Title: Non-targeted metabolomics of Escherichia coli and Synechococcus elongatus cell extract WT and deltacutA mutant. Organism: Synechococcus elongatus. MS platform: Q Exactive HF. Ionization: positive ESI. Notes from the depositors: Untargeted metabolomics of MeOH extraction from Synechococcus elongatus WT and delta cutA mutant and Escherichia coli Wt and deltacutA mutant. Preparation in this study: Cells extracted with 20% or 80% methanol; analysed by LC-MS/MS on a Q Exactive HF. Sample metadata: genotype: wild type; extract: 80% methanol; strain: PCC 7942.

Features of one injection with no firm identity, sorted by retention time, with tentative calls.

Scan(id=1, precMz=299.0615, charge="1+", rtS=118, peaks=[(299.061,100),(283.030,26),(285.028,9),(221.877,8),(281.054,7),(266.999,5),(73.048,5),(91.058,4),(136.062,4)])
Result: Reads as metal adduct ion. (p = 0.52)

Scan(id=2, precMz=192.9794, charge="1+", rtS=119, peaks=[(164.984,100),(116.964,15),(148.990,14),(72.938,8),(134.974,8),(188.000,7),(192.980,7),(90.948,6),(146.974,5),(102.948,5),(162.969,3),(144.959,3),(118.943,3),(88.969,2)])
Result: Reads as inorganic or metal-containing ion. (p = 0.80)

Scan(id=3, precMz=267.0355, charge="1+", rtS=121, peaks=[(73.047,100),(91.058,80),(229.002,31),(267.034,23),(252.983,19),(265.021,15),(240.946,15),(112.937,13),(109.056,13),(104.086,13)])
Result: Reads as metal adduct ion. This scan alone may not settle the call. (p = 0.88)

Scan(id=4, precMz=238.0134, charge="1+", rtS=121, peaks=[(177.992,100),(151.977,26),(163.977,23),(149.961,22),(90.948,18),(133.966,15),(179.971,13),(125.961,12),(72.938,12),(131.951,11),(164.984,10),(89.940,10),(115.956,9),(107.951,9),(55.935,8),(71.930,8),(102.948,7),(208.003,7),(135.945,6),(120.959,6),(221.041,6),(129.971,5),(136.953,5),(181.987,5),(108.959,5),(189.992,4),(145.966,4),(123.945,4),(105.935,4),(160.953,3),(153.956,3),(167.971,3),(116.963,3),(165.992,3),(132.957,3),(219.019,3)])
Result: Reads as inorganic or metal-containing ion. (p = 0.80)

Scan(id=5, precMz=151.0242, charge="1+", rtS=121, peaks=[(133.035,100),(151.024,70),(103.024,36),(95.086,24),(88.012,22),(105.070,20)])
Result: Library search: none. No confident formula.

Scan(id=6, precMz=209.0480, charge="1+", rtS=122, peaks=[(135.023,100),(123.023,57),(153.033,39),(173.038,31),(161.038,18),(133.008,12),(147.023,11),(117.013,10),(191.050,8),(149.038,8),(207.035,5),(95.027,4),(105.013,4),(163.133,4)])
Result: Reads as calcium adduct ion (CaC9H13O3+). (p = 0.57)

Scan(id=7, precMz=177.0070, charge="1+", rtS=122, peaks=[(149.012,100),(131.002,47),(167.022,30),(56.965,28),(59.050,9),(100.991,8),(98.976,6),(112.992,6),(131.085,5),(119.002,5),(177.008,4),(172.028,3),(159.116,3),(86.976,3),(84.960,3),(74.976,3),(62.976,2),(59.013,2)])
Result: Reads as calcium adduct ion (CaC4H9O5+). (p = 0.97)

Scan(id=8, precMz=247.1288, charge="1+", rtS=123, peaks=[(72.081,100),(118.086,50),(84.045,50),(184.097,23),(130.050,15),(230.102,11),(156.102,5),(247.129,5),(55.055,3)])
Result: [M+H]+ of C10H18N2O5, probably gamma-glutamylvaline, CC(C)C(NC(=O)CCC(N)C(=O)O)C(=O)O. Likely class: Carboxylic acids and derivatives. (p = 0.71).
Peak formulas, by exact mass: 72.081: C4H10N+ valine immonium; 84.045: C4H6NO+ loss of C6H13NO4; 118.086: C5H12NO2+ loss of C5H7NO3; 130.050: C5H8NO3+ loss of C5H11NO2; 156.102: C8H14NO2+ loss of C2H5NO3; 184.097: C9H14NO3+ loss of CH5NO2; 230.102: C10H16NO5+ loss of NH3; 247.129: precursor
Structure candidates for C10H18N2O5 [M+H]+, most likely first: 0.71 gamma-glutamylvaline, CC(C)C(NC(=O)CCC(N)C(=O)O)C(=O)O; 0.04 2-amino-5-[[(1S)-1-carboxybutyl]amino]-5-oxopentanoic acid, CCCC(NC(=O)CCC(N)C(=O)O)C(=O)O; 0.25 something else
